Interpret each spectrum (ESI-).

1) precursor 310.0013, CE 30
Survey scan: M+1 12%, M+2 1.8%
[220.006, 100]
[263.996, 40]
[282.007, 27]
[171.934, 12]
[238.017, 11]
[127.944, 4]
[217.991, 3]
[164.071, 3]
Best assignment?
Losses from the precursor: CO to 282.007, CH2O2 to 263.996. RT 109 s.

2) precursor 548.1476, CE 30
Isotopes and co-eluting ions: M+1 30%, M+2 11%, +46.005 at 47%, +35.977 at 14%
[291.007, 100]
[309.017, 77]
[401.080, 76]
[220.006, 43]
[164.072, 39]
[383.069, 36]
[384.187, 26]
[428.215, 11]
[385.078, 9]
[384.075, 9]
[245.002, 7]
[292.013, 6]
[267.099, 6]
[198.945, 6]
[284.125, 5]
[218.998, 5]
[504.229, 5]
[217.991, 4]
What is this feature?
Unknown. RT 111 s.

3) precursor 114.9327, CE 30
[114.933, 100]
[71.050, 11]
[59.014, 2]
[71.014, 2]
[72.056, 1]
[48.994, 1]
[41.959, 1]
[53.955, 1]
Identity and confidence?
Not annotated. The spectrum may be mixed. RT 112 s.

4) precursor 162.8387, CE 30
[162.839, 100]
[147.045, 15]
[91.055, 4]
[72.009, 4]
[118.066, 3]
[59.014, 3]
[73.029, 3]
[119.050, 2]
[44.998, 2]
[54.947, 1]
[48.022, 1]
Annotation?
No confident match or formula. RT 108 s.

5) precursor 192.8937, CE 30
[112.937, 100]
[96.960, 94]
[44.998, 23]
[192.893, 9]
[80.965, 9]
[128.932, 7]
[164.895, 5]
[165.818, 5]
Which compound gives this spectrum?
Likely inorganic or metal-containing ion. Estimated probability 0.80. RT 109 s.

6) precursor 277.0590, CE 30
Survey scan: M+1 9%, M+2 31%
[128.035, 100] <C5H6NO3->
[148.043, 60]
[125.035, 29] <C5H5N2O2->
[259.075, 25]
[241.065, 14]
[167.083, 10] <C8H11N2O2->
[215.085, 8]
[115.040, 4] <C5H7O3->
[95.860, 4]
[118.090, 4]
What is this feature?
Likely Thymidine, Cc1cn(C2CC(O)C(CO)O2)c(=O)[nH]c1=O (C10H14N2O5, [M+Cl]-). Estimated probability 0.87. RT 111 s.
Chance of each structure for C10H14N2O5 [M+Cl]-: Thymidine, Cc1cn(C2CC(O)C(CO)O2)c(=O)[nH]c1=O (0.87); other (0.13)

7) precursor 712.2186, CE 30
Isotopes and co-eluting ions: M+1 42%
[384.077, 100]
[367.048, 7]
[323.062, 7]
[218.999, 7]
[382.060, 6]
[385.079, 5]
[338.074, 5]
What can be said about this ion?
Formula candidates: C30H38N3O17- (96% of fragment height). If right, neutral C30H39N3O17, [M-H]-. RT 111 s.

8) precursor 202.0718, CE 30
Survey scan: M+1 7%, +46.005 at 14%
[74.025, 100] <C2H4NO2- glycinate>
[202.072, 70] <precursor>
[83.050, 57] <C5H7O->
[184.059, 38]
[114.093, 25] <C6H12NO->
[138.871, 22]
[140.072, 22] <C7H10NO2->
[127.040, 17] <C6H7O3->
[114.038, 13]
[65.066, 8]
[165.079, 8]
[87.906, 7]
[56.952, 7]
Annotation?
Likely Adipoylglycine, O=C(O)CCCCC(=O)NCC(=O)O (C8H13NO5, [M-H]-). Class: Carboxylic acids and derivatives. Estimated probability 0.76. RT 109 s.
Chance of each structure for C8H13NO5 [M-H]-: Adipoylglycine, O=C(O)CCCCC(=O)NCC(=O)O (0.76); other (0.24)

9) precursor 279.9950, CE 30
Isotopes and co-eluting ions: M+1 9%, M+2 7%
[200.002, 100] <C7H6NO4S->
[279.995, 64] <precursor>
[164.071, 3]
[235.108, 3]
Best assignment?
Best ion formula, uncertain: C8H10NO6S2-. Estimated probability 0.52. RT 110 s.

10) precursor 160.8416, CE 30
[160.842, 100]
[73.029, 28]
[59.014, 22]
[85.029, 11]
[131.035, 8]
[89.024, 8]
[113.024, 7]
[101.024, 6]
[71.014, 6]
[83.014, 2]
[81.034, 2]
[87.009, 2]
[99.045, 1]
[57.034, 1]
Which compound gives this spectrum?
No annotation. The spectrum may be mixed. RT 109 s.

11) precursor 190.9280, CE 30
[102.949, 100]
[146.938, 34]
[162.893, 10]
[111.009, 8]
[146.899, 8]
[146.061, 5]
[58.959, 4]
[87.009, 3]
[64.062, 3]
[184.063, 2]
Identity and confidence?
Likely inorganic or metal-containing ion. Estimated probability 0.80. RT 109 s.

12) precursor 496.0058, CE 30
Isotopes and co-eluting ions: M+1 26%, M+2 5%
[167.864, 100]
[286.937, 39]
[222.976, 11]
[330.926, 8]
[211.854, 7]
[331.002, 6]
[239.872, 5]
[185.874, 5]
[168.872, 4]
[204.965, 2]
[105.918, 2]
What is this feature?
Likely inorganic or metal-containing ion. Estimated probability 0.80. RT 111 s.

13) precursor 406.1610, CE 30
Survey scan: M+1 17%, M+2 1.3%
[164.071, 100] <C9H10NO2->
[147.045, 6] <C9H7O2->
[241.082, 2]
Identity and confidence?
Best ion formula, uncertain: C19H24N3O7-. This scan alone may not settle the call. Estimated probability 0.89. RT 110 s.

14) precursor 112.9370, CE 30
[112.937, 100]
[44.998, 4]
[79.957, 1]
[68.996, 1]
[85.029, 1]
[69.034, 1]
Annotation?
Not annotated. RT 109 s.

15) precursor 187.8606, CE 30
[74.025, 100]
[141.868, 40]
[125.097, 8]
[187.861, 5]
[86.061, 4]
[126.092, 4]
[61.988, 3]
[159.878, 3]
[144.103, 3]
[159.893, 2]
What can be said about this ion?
Likely inorganic or metal-containing ion. This scan alone may not settle the call. Estimated probability 0.78. The spectrum may be mixed. RT 111 s.

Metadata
Organism or sample type: Mus musculus
Acquired on: Thermo Orbitrap Exploris 120
Preparation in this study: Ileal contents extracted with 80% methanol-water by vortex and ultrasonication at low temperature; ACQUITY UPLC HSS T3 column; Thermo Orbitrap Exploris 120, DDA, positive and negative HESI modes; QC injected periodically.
Time: 8 weeks
Extract: 80% methanol-water
Material: ileal contents
Treatment: saline control (gavage)
Dose: 0 mg/kg
Strain: C57BL/6J
Dataset: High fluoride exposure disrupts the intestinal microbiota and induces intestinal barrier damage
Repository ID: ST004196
